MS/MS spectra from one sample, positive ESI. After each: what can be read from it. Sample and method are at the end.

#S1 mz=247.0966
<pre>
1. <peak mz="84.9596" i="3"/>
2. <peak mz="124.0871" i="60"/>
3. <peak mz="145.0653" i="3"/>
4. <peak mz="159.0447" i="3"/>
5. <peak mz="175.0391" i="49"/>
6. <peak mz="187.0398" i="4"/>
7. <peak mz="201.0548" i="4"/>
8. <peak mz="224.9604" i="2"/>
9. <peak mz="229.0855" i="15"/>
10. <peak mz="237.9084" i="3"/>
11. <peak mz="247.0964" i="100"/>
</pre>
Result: Likely formula C14H14O4 ([M+H]+, ion C14H15O4+). Estimated probability 0.71. Retention 245 s.
Peaks:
145.0653: C10H9O+
159.0447: C10H7O2+
175.0391: C10H7O3+
187.0398: C11H7O3+
201.0548: C12H9O3+
229.0855: C14H13O3+
247.0964: C14H15O4+ (precursor)
Structure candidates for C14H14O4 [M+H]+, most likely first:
columbianetin, CC(C)(O)C1Cc2c(ccc3ccc(=O)oc23)O1: 0.26
CC1(C)Oc2ccc3ccc(=O)oc3c2CC1O: 0.19
Marmesin, CC(C)(O)C1Cc2cc3ccc(=O)oc3cc2O1: 0.16
Aegelinol, CC1(C)Oc2cc3oc(=O)ccc3cc2CC1O: 0.03
not listed: 0.36

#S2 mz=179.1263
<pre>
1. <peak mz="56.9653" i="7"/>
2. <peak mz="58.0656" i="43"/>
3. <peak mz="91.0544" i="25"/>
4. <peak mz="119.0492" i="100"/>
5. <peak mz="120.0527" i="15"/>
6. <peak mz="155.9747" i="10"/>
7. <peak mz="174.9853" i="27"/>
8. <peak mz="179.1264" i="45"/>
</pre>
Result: The ion is C11H16NO+. What was isolated is the M+1 isotope of that ion. Estimated probability 0.98. Retention 237 s.

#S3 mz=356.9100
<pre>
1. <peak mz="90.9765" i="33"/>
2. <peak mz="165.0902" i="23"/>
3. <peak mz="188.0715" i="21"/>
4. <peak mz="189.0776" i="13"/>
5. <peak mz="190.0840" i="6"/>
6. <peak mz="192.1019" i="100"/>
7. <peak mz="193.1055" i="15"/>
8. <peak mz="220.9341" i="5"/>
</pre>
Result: Likely inorganic or metal-containing ion. This scan alone may not settle the call. Estimated probability 0.78. Retention 161 s.

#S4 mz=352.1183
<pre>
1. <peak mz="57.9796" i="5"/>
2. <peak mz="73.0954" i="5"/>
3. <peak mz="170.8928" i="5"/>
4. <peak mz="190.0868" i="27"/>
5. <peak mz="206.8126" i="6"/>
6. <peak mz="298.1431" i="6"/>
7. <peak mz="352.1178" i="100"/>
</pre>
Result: Tentative composition C20H18NO5+. Retention 174 s.

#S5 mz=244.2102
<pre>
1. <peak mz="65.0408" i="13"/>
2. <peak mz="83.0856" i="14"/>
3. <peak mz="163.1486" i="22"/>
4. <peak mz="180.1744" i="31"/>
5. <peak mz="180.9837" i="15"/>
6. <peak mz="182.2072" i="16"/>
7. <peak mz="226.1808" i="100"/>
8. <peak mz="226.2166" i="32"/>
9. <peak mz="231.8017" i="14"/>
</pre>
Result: Not annotated. Retention 312 s.

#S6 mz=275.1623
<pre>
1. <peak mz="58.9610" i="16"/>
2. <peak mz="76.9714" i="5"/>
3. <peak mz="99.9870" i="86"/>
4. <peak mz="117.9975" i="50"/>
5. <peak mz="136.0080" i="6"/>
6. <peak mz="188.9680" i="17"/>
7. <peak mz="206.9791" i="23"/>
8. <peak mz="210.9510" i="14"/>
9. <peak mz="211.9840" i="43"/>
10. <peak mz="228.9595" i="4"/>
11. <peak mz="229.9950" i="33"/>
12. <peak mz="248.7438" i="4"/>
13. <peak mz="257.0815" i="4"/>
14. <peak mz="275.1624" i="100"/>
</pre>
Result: The ion is C15H24NaO3+. This ion alone may not settle the call. Much of the strong signal is not assigned to this ion. Retention 317 s.

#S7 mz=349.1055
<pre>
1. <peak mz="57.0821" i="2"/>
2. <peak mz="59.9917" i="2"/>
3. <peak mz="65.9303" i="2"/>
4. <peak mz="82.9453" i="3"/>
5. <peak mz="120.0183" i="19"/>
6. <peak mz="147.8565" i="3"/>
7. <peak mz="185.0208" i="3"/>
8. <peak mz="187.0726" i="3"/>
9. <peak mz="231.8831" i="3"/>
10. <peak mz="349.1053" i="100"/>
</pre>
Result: [M+Na]+ of C19H18O5; a weak lead is CC(=CCOc1ccc2ccc(=O)oc2c1)CC1C=C(C)C(=O)O1 or something close to it. Likely class: Coumarins and derivatives. This ion alone may not settle the call. Estimated probability 0.64. Retention 482 s.
Peaks:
185.0208: C9H6NaO3+
187.0726: C10H12NaO2+
349.1053: C19H18NaO5+ (precursor)

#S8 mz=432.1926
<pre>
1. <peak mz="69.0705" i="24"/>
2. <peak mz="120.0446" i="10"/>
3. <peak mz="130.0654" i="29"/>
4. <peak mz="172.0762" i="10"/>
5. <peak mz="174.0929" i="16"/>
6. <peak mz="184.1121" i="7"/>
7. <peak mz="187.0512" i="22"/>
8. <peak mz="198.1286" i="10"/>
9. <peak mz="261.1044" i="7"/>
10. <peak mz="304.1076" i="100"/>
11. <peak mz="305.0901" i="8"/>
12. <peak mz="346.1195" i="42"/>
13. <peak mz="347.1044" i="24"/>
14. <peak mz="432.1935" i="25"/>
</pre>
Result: [M+H]+ of C25H25N3O4; best candidate, uncertain: Asterrelenin, C=CC(C)(C)C12CC3(O)C(=O)Nc4ccccc4C(=O)N3C1N(C(C)=O)c1ccccc12. Likely class: Indoles and derivatives. Estimated probability 0.62. Retention 391 s.
Peaks:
69.0705: C5H9+
120.0446: C7H6NO+
130.0654: C9H8N+
172.0762: C11H10NO+
184.1121: C13H14N+
187.0512: C10H7N2O2+
198.1286: C14H16N+
304.1076: C18H14N3O2+
346.1195: C20H16N3O3+
347.1044: C20H15N2O4+
432.1935: C25H26N3O4+ (precursor)
Structure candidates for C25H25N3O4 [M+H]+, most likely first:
Asterrelenin, C=CC(C)(C)C12CC3(O)C(=O)Nc4ccccc4C(=O)N3C1N(C(C)=O)c1ccccc12: 0.62
LL-S490beta, C=CC(C)(C)C12CC3C(=O)Nc4ccccc4C(=O)N3C1N(OC(C)=O)c1ccccc12: 0.03
not listed: 0.35

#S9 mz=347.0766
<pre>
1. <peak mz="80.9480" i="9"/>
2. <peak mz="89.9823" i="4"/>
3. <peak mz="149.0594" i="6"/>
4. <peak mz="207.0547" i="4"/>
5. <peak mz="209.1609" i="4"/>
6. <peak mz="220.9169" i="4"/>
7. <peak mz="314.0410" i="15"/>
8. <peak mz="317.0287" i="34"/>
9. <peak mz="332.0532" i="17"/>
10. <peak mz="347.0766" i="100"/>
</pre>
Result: [M+H]+ of C17H14O8; a weak lead is COc1c(O)c(OC)c2oc(-c3ccc(O)c(O)c3)cc(=O)c2c1O or something close to it. Estimated probability 0.60. Retention 275 s.
Peaks:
149.0594: C9H9O2+
314.0410: C16H10O7+•
317.0287: C15H9O8+
332.0532: C16H12O8+•
347.0766: C17H15O8+ (precursor)

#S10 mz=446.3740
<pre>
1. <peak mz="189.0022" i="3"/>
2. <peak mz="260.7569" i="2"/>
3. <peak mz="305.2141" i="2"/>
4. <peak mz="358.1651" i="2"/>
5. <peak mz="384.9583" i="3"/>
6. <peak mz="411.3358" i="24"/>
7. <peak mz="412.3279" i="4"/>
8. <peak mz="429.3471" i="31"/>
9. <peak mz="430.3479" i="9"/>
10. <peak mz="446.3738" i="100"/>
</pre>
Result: Mass differences fit NH3 to 429.3471, H2O + NH3 to 411.3358. Candidate ion formulas, none certain: C27H48N3O2+ (score 0.96, explains 45%). The first would be C27H47N3O2 as [M+H]+. If C27H48N3O2+: peaks explained: 429.3471 C27H45N2O2+, 411.3358 C27H43N2O+. Retention 417 s.

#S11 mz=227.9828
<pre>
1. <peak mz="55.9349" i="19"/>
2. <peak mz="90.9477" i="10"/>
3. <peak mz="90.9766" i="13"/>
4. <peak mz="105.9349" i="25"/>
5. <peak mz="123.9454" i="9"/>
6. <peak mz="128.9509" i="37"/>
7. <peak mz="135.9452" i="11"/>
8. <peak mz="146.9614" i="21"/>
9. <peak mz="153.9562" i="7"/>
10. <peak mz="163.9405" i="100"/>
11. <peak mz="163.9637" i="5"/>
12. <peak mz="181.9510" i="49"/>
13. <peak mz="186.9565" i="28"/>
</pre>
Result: Likely inorganic or metal-containing ion. Estimated probability 0.80. Retention 495 s.

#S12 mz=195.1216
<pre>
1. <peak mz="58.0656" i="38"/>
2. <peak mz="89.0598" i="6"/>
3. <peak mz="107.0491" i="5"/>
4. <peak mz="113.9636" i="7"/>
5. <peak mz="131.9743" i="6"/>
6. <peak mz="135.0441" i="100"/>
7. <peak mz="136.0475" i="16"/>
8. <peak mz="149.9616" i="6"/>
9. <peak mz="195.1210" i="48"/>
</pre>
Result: The ion is C11H16NO2+. What was isolated is the M+1 isotope of that ion. Estimated probability 0.92. Retention 327 s.

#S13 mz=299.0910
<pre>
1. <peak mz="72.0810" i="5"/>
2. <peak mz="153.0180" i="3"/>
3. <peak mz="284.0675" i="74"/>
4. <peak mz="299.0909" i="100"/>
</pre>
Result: Tentative composition C17H15O5+. This scan alone may not settle the call. Estimated probability 0.77. Retention 405 s.
Peaks:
153.0180: C7H5O4+
284.0675: C16H12O5+•
299.0909: C17H15O5+ (precursor)
Structure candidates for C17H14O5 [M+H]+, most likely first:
Apigenin dimethyl ether, COc1ccc(-c2cc(=O)c3c(O)cc(OC)cc3o2)cc1: 0.20
Alfalone, COc1ccc(-c2coc3cc(OC)c(O)cc3c2=O)cc1: 0.04
Afrormosin, COc1ccc(-c2coc3cc(O)c(OC)cc3c2=O)cc1: 0.03
COc1ccc(-c2coc3cc(OC)cc(O)c3c2=O)cc1: 0.03
not listed: 0.70

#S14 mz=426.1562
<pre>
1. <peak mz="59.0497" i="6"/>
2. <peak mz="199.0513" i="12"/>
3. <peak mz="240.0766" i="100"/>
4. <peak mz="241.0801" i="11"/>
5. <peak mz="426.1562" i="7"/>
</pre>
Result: Likely formula C24H19N5O3 ([M+H]+, ion C24H20N5O3+). Likely class: Diazanaphthalenes. Estimated probability 0.80. Retention 328 s.
Peaks:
59.0497: C3H7O+
199.0513: C11H7N2O2+
240.0766: C13H10N3O2+
426.1562: C24H20N5O3+ (precursor)
Structure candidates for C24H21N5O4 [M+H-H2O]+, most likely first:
Cottoquinazoline F, CC1NC2N(C1=O)c1ccccc1C21CC2C(=O)N(C)C(O1)c1nc3ccccc3c(=O)n12: 0.07
Fumiquinazoline, CC1NC2N(C1=O)c1ccccc1C21CC2C(=O)NC(C)(O1)c1nc3ccccc3c(=O)n12: 0.03
not listed: 0.90

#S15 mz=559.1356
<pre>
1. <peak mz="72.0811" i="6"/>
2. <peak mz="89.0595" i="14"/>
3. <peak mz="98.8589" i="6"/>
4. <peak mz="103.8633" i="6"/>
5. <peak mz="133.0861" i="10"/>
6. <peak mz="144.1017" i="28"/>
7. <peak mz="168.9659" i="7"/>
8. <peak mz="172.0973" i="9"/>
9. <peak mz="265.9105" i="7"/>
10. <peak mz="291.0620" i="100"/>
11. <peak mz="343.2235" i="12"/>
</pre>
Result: No annotation. Retention 401 s.

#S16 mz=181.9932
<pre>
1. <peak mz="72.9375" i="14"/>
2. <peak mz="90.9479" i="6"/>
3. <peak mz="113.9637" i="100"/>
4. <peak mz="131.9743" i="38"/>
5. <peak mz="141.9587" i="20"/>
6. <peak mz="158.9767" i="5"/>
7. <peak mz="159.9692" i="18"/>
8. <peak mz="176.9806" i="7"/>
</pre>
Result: Likely inorganic or metal-containing ion. Estimated probability 0.80. Retention 184 s.

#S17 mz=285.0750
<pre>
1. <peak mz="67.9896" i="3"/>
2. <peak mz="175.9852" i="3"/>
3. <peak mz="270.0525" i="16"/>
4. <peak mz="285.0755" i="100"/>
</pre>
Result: Tentative composition C16H13O5+. Estimated probability 0.54. Retention 264 s.
Peaks:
67.9896: C3O2+•
270.0525: C15H10O5+•
285.0755: C16H13O5+ (precursor)
Structure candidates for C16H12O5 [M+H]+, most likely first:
Genkwanin, COc1cc(O)c2c(=O)cc(-c3ccc(O)cc3)oc2c1: 0.27
not listed: 0.73

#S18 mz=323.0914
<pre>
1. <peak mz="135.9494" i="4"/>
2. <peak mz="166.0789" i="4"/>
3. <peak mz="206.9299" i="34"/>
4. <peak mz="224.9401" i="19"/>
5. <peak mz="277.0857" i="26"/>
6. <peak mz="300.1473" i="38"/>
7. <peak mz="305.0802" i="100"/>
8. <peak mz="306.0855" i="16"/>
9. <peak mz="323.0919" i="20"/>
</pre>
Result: Mass differences fit H2O to 305.0802, CH2O2 to 277.0857. Retention 362 s.

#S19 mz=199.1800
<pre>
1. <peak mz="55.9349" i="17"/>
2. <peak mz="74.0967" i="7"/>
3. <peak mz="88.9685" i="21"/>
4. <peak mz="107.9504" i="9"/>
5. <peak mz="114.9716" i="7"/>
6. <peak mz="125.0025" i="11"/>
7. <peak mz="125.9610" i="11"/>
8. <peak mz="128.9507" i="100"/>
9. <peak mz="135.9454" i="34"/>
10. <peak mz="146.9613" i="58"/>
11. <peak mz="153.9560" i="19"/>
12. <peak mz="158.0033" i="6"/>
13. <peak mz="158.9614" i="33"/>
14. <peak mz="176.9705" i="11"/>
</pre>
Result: Likely inorganic or metal-containing ion. Estimated probability 0.80. Retention 348 s.

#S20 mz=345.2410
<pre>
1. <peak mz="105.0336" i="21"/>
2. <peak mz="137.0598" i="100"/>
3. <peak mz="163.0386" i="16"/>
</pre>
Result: Candidate ion formulas, none certain: C22H33O3+ (score 0.32, explains 82%); C20H34NaO3+ (score 0.18, explains 88%). Retention 498 s.

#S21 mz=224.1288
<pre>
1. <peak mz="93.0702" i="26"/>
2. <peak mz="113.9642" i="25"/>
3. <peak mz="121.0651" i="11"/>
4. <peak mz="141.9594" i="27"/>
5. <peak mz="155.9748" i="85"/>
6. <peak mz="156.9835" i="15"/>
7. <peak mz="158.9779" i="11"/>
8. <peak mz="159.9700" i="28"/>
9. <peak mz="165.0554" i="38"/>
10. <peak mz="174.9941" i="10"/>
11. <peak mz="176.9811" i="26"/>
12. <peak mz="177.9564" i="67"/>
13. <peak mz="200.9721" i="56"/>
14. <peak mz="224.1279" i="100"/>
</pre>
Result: Tentative composition C12H18NO3+. This spectrum alone may not be enough to confirm it. Much of the strong signal is not assigned to this ion. Retention 143 s.

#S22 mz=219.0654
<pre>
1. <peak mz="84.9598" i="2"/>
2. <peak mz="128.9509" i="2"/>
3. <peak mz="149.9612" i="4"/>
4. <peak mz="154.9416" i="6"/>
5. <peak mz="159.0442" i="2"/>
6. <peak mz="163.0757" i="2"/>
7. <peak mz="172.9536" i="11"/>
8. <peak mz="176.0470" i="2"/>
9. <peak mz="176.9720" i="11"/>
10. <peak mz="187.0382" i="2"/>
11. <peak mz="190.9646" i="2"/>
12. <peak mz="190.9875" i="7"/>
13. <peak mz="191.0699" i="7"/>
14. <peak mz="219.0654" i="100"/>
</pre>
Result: Tentative composition C12H11O4+. Retention 387 s.

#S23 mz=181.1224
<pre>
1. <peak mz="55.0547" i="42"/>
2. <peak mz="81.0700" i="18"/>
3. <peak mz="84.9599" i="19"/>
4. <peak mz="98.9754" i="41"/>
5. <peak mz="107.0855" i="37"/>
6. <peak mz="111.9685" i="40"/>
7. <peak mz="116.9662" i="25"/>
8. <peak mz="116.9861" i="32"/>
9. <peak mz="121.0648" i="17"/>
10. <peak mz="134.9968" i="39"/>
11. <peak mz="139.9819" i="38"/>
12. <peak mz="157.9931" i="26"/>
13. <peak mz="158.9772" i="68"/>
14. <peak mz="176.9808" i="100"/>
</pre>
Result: The ion is C11H17O2+. This scan alone may not settle the call. Much of the strong signal is not assigned to this ion. Retention 151 s.

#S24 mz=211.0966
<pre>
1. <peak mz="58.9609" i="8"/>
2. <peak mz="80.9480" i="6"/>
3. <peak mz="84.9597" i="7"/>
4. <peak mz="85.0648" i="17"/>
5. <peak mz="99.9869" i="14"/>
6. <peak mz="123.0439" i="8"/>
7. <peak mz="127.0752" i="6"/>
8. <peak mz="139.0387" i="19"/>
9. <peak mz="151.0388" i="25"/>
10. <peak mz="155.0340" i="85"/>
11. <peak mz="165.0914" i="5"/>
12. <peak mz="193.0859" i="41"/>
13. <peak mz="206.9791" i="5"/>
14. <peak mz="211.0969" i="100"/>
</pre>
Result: [M+H]+ of C11H14O4; best candidate, uncertain: phlorisovalerophenone, CC(C)CC(=O)c1c(O)cc(O)cc1O. Likely class: Organooxygen compounds. Estimated probability 0.62. Retention 386 s.
Peaks:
85.0648: C5H9O+
123.0439: C7H7O2+
127.0752: C7H11O2+
139.0387: C7H7O3+
151.0388: C8H7O3+
155.0340: C7H7O4+
165.0914: C10H13O2+
193.0859: C11H13O3+
211.0969: C11H15O4+ (precursor)
Structure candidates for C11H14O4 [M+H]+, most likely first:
phlorisovalerophenone, CC(C)CC(=O)c1c(O)cc(O)cc1O: 0.62
3-methyl-1-(2,4,6-trihydroxyphenyl)butan-2-one, CC(C)C(=O)Cc1c(O)cc(O)cc1O: 0.10
2-methylbutanoyl phloroglucinol, CCC(C)C(=O)c1c(O)cc(O)cc1O: 0.04
not listed: 0.24

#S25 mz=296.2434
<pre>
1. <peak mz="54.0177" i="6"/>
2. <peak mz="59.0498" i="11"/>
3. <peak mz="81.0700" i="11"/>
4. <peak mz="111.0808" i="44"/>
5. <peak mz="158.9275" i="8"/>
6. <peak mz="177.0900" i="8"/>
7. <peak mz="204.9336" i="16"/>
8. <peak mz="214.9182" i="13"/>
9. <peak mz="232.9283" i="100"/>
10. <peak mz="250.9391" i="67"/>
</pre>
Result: Likely inorganic or metal-containing ion. Estimated probability 0.80. Retention 185 s.

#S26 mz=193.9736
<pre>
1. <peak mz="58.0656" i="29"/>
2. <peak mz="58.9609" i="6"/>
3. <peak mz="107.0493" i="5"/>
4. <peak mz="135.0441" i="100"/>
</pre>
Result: No annotation. Retention 484 s.

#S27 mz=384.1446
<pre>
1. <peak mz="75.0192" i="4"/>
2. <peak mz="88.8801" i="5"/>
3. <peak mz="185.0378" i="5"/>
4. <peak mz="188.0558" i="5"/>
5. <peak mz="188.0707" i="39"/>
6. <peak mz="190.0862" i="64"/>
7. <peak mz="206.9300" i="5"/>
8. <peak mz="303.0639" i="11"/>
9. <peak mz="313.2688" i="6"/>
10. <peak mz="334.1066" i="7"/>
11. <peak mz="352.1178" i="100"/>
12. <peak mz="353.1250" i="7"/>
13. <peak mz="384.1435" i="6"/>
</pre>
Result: [M+H]+ of C21H21NO6; best candidate, uncertain: Rhoeadine, COC1OC2c3cc4c(cc3CCN(C)C2c2ccc3c(c21)OCO3)OCO4. Likely class: Amaryllidaceae alkaloids. Estimated probability 0.63. Retention 131 s.
Peaks:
188.0558: C7H10NO5+
188.0707: C11H10NO2+
190.0862: C11H12NO2+
303.0639: C19H11O4+
334.1066: C20H16NO4+
352.1178: C20H18NO5+
384.1435: C21H22NO6+ (precursor)
Structure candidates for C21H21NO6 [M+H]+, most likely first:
Rhoeadine, COC1OC2c3cc4c(cc3CCN(C)C2c2ccc3c(c21)OCO3)OCO4: 0.63
COC1OC(C2c3cc4c(cc3CCN2C)OCO4)c2ccc3c(c21)OCO3: 0.19
not listed: 0.18

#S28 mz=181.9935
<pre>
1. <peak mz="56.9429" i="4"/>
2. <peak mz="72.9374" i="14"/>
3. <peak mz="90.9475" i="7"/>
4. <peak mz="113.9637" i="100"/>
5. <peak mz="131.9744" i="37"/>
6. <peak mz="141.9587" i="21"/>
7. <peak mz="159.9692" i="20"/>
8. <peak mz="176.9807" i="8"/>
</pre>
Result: Likely inorganic or metal-containing ion. Estimated probability 0.80. Retention 225 s.

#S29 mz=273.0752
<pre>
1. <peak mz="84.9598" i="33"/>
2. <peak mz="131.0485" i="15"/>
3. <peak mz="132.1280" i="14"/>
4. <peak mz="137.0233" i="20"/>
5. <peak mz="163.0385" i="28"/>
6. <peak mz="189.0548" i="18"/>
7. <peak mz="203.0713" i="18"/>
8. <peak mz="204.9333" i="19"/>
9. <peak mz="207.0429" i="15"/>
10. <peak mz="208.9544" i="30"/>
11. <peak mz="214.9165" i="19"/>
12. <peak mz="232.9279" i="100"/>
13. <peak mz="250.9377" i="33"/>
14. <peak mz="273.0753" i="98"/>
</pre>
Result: The ion is C15H13O5+. This scan alone may not settle the call. Retention 170 s.

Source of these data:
MS platform: Q-Exactive plus
Dose: concentration level 3
Material: NIH standard mixture
Run type: standard
Method: MS1 resolution 17K, TOP8
Title: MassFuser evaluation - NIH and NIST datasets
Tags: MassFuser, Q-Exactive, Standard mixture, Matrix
